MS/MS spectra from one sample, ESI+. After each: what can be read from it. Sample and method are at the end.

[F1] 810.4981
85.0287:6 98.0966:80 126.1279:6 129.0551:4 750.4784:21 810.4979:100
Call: Precursor loses C2H4O2 to 750.4784. Small ions: 126.1279 C8H16N+, 98.0966 C6H12N+, 85.0287 C4H5O2+. No confident formula. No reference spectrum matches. Retention time: 588 s.

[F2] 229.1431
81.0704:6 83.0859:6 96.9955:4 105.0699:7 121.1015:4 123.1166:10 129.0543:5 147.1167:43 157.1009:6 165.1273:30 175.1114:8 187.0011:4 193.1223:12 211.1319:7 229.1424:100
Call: Tentatively the lipid FA 12:2;O2 (C12H20O4, [M+H]+). Retention time: 587 s.
Assigned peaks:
81.0704: C6H9+ loss of C6H12O4
83.0859: C6H11+ loss of C6H10O4
105.0699: C8H9+ loss of C4H12O4
121.1015: C9H13+ loss of C3H8O4
123.1166: C9H15+ loss of C3H6O4
129.0543: C6H9O3+ loss of C6H12O
147.1167: C11H15+ loss of CH6O4
157.1009: C12H13+ loss of H8O4
165.1273: C11H17O+ loss of CH2O2 + H2O
175.1114: C12H15O+ loss of 3 H2O
193.1223: C12H17O2+ loss of 2 H2O
211.1319: C12H19O3+ loss of H2O
229.1424: C12H21O4+ precursor

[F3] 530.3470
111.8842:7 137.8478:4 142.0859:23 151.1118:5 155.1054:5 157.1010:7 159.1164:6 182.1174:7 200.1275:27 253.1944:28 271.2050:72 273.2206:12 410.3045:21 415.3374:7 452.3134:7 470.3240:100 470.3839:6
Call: Small ions: 159.1164 C12H15+, 157.1010 C12H13+, 142.0859 C7H12NO2+. No confident formula. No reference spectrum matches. Retention time: 583 s.

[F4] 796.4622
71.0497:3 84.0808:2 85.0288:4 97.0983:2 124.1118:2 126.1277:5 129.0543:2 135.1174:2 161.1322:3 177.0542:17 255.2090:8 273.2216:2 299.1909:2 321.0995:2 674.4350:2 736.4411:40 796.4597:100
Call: Precursor loses C2H4O2 to 736.4411. Small ions: 161.1322 C12H17+, 129.0543 C6H9O3+, 126.1277 C8H16N+, 124.1118 C8H14N+, 85.0288 C4H5O2+. No confident formula. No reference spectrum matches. Retention time: 578 s.

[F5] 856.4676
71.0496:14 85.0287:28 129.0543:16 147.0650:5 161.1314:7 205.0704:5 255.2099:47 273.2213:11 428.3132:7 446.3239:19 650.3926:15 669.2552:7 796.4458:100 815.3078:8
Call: Precursor loses C2H4O2 to 796.4458. Small ions: 147.0650 C6H11O4+, 129.0543 C6H9O3+, 85.0287 C4H5O2+. No confident formula. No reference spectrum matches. Retention time: 578 s.

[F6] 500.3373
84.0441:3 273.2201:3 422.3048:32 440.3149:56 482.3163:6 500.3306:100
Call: Candidate ion formulas, none certain: C30H46NO5+ 0.28. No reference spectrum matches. Retention time: 574 s.

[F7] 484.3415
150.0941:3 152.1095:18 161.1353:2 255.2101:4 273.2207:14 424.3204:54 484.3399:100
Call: Ion formula probably C30H46NO4+. Retention time: 575 s.
Assigned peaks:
255.2101: C19H27+
273.2207: C19H29O+
424.3204: C28H42NO2+ loss of C2H4O2
484.3399: C30H46NO4+ precursor
Ranked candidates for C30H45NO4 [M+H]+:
CC(=O)OC1CCC2(C)C(=CCC3C2CCC2(C)C(C(C)C4CC(N(C)C)=CC(=O)O4)CCC32)C1 0.13
CC(=O)OC1CCC2(C)C(CCC3C2CCC2(C)C3CC3OC(=O)N4CC(C)CC=C4C(C)C32)C1 0.04
CC(=O)OC1CCC2(C)C(CCC3C4CCC(C(C)C=CC5=NC(C)(C)CO5)C4(C)CC(=O)C32)C1 0.04
something else 0.79

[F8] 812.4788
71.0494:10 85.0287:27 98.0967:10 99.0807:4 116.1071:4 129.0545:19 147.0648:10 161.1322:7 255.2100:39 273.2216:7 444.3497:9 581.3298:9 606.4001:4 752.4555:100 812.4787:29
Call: Ion formula probably C42H70NO14+. Retention time: 576 s.
Assigned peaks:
71.0494: C4H7O+
85.0287: C4H5O2+
98.0967: C6H12N+
99.0807: C6H11O+
116.1071: C6H14NO+
129.0545: C6H9O3+
147.0648: C6H11O4+
161.1322: C12H17+
255.2100: C19H27+
273.2216: C19H29O+
581.3298: C31H49O10+
606.4001: C34H56NO8+
752.4555: C40H66NO12+ loss of C2H4O2
812.4787: C42H70NO14+ precursor

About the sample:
Species: Solanum pseudoquina
Acquired on: Q Exactive Plus
Study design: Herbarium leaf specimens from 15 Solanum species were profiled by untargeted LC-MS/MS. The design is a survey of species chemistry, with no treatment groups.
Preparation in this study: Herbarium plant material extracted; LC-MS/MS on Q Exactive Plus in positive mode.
Run details: material: herbarium plant specimen; method: positive mode, Q Exactive Plus
Dataset: RFA Herbarium Solanum samples 2018
